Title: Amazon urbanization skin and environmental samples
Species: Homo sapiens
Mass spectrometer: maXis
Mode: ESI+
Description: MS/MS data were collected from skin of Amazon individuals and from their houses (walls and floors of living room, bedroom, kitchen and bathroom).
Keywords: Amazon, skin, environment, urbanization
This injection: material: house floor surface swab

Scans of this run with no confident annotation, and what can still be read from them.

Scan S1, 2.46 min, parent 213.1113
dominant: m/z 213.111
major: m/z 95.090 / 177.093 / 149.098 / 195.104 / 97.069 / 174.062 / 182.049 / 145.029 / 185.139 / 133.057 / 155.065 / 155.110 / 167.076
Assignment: Tentative composition C11H17O4+. A better scan would help confirm this. Much of the strong signal is not assigned to this ion.

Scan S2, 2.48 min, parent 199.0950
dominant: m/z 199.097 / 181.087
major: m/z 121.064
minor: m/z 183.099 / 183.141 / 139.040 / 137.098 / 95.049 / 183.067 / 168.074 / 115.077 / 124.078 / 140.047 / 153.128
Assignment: Low-mass fragments fit 139.040 C7H7O3+.

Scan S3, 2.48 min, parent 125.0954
dominant: m/z 125.096 [C8H13O+ precursor]
major: m/z 97.065 [C6H9O+ (loss of C2H4)] / 107.086 [C8H11+ (loss of H2O)]
minor: m/z 79.056 / 84.050 / 97.994
Assignment: Tentative composition C8H13O+. (p = 0.64)

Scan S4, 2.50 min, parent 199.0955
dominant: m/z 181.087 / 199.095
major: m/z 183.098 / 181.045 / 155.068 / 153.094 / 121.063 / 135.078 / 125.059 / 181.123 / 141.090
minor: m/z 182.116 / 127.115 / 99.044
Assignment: No annotation.

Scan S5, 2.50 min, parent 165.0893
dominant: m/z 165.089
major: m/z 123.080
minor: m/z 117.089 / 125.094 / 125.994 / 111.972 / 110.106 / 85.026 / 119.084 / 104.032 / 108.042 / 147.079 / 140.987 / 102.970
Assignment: [M+Na]+ of C8H14O2; a weak lead is gamma-Octanolactone, CCCCC1CCC(=O)O1 or something close to it.

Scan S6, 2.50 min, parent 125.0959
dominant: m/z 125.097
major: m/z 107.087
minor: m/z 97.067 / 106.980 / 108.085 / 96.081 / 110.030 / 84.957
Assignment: Ion formula C8H13O+; adduct and structure open.

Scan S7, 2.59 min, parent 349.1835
dominant: m/z 349.183 [C14H30NaO8+ precursor]
major: m/z 185.080 [C9H13O4+]
trace: m/z 186.083 / 153.054 [C8H9O3+] / 187.083 / 195.058 / 154.061 / 207.066 / 209.078 / 170.055 / 330.188 / 139.042 / 347.180 / 185.114 [C8H18NaO3+]
Assignment: [M+Na]+ of C14H30O8; best candidate, uncertain: heptaethylene glycol, OCCOCCOCCOCCOCCOCCOCCO. Another ion of the same compound would help confirm this. (p = 0.51)

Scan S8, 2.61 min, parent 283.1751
dominant: m/z 283.176 [C12H27O7+ precursor]
major: m/z 133.086 [C6H13O3+] / 89.060 [C4H9O2+]
minor: m/z 177.112 [C8H17O4+]
trace: m/z 239.152 / 221.135 / 195.123 [C8H19O5+ (loss of C4H8O2)] / 178.112 / 267.164 / 265.138 / 240.154 / 151.097 [C6H15O4+] / 221.077 / 223.092
Assignment: [M+H]+ of C12H26O7; best candidate, uncertain: Hexaethylene glycol, OCCOCCOCCOCCOCCOCCO. A better scan would help confirm this. (p = 0.58).
Possible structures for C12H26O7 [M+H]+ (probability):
  Hexaethylene glycol, OCCOCCOCCOCCOCCOCCO: 0.58
  not listed: 0.42

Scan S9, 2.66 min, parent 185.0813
dominant: m/z 185.081 [C9H13O4+ precursor]
major: m/z 153.055 [C8H9O3+ (loss of CH4O)] / 154.062 [C8H10O3+•]
minor: m/z 125.059 [C7H9O2+ (loss of C2H4O2)] / 167.106 / 123.081 [C8H11O+ (loss of CH2O3)]
trace: m/z 169.085 / 127.042 / 123.043 [C7H7O2+ (loss of C2H6O2)] / 170.061 / 168.101 / 139.082 / 109.063 / 123.117
Assignment: Ion C9H13O4+, likely [M+H]+ of C9H12O4; structure open. (p = 0.88).
Possible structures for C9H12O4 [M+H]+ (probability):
  3,4,5-Trimethoxyphenol, COc1cc(O)cc(OC)c1OC: 0.23
  2,3,5-trimethoxyphenol, COc1cc(O)c(OC)c(OC)c1: 0.05
  not listed: 0.72

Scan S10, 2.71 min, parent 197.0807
dominant: m/z 197.081 [C10H13O4+ precursor] / 151.038 [C8H7O3+ (loss of C2H6O)]
minor: m/z 179.070 [C10H11O3+ (loss of H2O)] / 125.059 [C7H9O2+ (loss of C3H4O2)] / 152.047 [C8H8O3+•] / 182.057 [C9H10O4+•]
trace: m/z 181.085 / 161.097 / 179.103 / 141.070 / 97.067 / 133.100 / 169.081 / 111.080 [C7H11O+ (loss of C3H2O3)]
Assignment: Ion C10H13O4+, likely [M+H]+ of C10H12O4; structure open. (p = 0.82)

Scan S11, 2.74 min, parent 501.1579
dominant: m/z 501.159 [C20H30NaO13+ precursor]
trace: m/z 283.155 [C15H23O5+] / 317.089 [C13H17O9+] / 184.079 / 199.093 [C8H16NaO4+] / 209.157 / 109.102 / 255.153 / 137.096 [C9H13O+] / 191.144 [C13H19O+] / 210.155 / 177.108 / 215.129 [C11H19O4+] / 499.144
Assignment: Tentative composition C20H30NaO13+. This spectrum alone may not be enough to confirm it. (p = 0.75)

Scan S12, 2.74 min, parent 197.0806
dominant: m/z 197.080 [C10H13O4+ precursor] / 151.038 [C8H7O3+ (loss of C2H6O)]
major: m/z 179.069 [C10H11O3+ (loss of H2O)]
minor: m/z 125.059 [C7H9O2+ (loss of C3H4O2)] / 140.047 [C7H8O3+•] / 137.097 / 181.086 / 137.057 / 152.043 / 182.059 / 155.070 [C8H11O3+ (loss of C2H2O)] / 152.121 / 136.090 / 153.091 [C9H13O2+ (loss of CO2)]
Assignment: Ion C10H13O4+, likely [M+H]+ of C10H12O4; structure open. (p = 0.77)

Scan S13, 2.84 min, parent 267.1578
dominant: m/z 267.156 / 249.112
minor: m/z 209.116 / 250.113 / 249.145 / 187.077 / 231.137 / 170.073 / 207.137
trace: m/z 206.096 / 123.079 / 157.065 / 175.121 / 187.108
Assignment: Losses from the precursor: 2 H2O to 231.137, C2H4O2 to 207.137.

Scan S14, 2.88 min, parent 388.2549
dominant: m/z 371.228 [C16H35O9+ (loss of NH3)]
major: m/z 207.138 [C13H19O2+]
minor: m/z 133.086 [C6H13O3+] / 388.254 [C16H38NO9+ precursor] / 89.059 [C4H9O2+] / 372.231 / 177.112 [C8H17O4+]
trace: m/z 149.096 [C10H13O+] / 113.059 / 208.141 / 123.080 / 265.165 / 225.147 / 151.146
Assignment: [M+NH4]+ of C16H34O9, probably Octaethylene glycol, OCCOCCOCCOCCOCCOCCOCCOCCO. Class: Organooxygen compounds. (p = 0.84).
Possible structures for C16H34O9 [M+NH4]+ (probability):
  Octaethylene glycol, OCCOCCOCCOCCOCCOCCOCCOCCO: 0.84
  not listed: 0.16

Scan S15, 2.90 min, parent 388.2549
dominant: m/z 371.229 [C16H35O9+ (loss of NH3)]
minor: m/z 388.255 [C16H38NO9+ precursor] / 133.086 [C6H13O3+] / 372.230 / 207.137 [C13H19O2+]
trace: m/z 89.059 [C4H9O2+] / 177.113 [C8H17O4+] / 208.140 / 163.112 / 161.131 / 149.098 / 209.151 / 283.173 / 134.088
Assignment: [M+NH4]+ of C16H34O9, probably Octaethylene glycol, OCCOCCOCCOCCOCCOCCOCCOCCO. Class: Organooxygen compounds. (p = 0.85).
Possible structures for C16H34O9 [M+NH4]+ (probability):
  Octaethylene glycol, OCCOCCOCCOCCOCCOCCOCCOCCO: 0.85
  not listed: 0.15

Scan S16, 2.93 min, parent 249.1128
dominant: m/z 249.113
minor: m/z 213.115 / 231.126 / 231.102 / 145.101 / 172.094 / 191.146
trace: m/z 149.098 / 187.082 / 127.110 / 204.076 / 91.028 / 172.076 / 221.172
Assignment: Tentative composition C14H17O4+. A better scan would help confirm this.

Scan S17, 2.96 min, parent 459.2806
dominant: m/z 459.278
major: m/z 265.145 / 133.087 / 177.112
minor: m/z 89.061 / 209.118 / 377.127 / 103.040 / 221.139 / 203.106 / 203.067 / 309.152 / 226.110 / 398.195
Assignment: Ion formula C20H43O11+; adduct and structure open. A better scan would help confirm this. Much of the strong signal is not assigned to this ion.

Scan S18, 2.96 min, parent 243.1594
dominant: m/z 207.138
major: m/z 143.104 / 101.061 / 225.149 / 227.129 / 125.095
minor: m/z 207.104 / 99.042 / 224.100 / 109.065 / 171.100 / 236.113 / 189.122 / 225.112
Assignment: Tentative composition C13H23O4+. Much of the strong signal is not assigned to this ion.

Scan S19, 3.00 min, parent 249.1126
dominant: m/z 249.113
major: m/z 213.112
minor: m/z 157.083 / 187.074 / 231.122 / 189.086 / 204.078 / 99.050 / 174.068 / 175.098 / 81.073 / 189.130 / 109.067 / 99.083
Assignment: Tentative composition C14H17O4+.

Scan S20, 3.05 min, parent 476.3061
dominant: m/z 459.280 [C20H43O11+ (loss of NH3)]
major: m/z 476.307 [C20H46NO11+ precursor] / 133.086 [C6H13O3+]
minor: m/z 89.060 [C4H9O2+] / 297.150 / 460.280 / 267.156 / 177.113 [C8H17O4+] / 146.118 / 279.132 / 474.232 / 133.051 [C5H9O4+] / 415.255 [C18H39O10+ (loss of C2H7NO)] / 134.091
Assignment: [M+NH4]+ of C20H42O11, probably decaethylene glycol, OCCOCCOCCOCCOCCOCCOCCOCCOCCOCCO. (p = 0.85).
Possible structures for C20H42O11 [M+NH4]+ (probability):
  decaethylene glycol, OCCOCCOCCOCCOCCOCCOCCOCCOCCOCCO: 0.85
  not listed: 0.15

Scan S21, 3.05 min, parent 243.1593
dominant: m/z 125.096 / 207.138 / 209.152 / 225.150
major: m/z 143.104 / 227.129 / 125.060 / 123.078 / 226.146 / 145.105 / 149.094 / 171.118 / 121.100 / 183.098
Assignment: Tentative composition C13H23O4+. Much of the strong signal is not assigned to this ion.

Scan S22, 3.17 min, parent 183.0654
dominant: m/z 183.065 [C9H11O4+ precursor]
major: m/z 123.043 [C7H7O2+ (loss of C2H4O2)] / 155.070 [C8H11O3+ (loss of CO)] / 95.048 [C6H7O+ (loss of C3H4O3)]
minor: m/z 140.046 [C7H8O3+•] / 124.046 / 156.075 / 95.082 / 151.071 / 125.094 / 123.078 / 159.067
trace: m/z 156.139 / 165.092
Assignment: [M+H]+ of C9H10O4; a weak lead is Syringaldehyde, COc1cc(C=O)cc(OC)c1O or something close to it. (p = 0.59).
Possible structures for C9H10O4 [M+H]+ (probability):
  Syringaldehyde, COc1cc(C=O)cc(OC)c1O: 0.32
  2-hydroxy-4,6-dimethoxybenzaldehyde, COc1cc(O)c(C=O)c(OC)c1: 0.05
  4,5-dihydroxy-2-methoxy-3-methylbenzaldehyde, COc1c(C=O)cc(O)c(O)c1C: 0.04
  not listed: 0.59

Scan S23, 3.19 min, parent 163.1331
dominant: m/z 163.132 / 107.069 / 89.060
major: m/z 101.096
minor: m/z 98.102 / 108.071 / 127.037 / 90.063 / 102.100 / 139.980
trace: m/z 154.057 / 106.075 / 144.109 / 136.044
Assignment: Ion C8H19O3+, likely [M+H]+ of C8H18O3; structure open.

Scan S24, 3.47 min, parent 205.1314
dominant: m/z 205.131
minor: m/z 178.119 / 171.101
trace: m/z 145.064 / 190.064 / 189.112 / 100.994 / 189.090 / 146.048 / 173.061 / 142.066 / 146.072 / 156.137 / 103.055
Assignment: Tentative composition C10H18N2NaO+. Another ion of the same compound would help confirm this.

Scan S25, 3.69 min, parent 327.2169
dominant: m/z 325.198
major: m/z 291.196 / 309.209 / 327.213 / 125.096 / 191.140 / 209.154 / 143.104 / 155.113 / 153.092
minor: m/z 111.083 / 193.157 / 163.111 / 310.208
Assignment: Ion formula C18H31O5+; adduct and structure open.

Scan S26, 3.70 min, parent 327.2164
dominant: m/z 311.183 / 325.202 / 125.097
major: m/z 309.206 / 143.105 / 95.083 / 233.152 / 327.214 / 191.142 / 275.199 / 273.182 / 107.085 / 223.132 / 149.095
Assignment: Tentative composition C18H31O5+.

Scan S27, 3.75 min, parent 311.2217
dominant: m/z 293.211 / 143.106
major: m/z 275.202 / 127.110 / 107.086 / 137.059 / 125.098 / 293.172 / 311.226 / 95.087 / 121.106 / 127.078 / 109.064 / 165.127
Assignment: Ion formula C18H31O4+; adduct and structure open.

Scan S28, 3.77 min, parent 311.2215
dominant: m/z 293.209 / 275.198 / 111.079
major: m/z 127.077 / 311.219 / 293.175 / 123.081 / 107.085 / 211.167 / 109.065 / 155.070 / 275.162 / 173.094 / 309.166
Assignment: Losses from the precursor: H2O to 293.209. Low-mass fragments fit 107.085 C8H11+.

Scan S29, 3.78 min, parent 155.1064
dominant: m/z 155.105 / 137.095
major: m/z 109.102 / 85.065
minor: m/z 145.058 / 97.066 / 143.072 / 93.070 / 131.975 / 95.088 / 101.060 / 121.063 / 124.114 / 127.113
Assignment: Losses from the precursor: H2O to 137.095, CO to 127.113. Low-mass fragments fit 127.113 C8H15O+, 101.060 C5H9O2+, 93.070 C7H9+.
